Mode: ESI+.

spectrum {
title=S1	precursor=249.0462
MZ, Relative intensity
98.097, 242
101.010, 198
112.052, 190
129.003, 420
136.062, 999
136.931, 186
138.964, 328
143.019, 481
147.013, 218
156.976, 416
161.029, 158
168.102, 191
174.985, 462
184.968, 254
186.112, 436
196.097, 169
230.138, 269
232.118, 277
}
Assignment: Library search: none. Formula: undetermined. tR 0.2 min.

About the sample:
Source: Rhinoceros unicornis
Instrument: maXis
Study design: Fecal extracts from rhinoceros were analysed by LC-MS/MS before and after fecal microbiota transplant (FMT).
Method: maXis C18 UHPLC positive
Material: feces
Extract: methanol
Title: SD Zoo - Rhino FMT - Maxis
MassIVE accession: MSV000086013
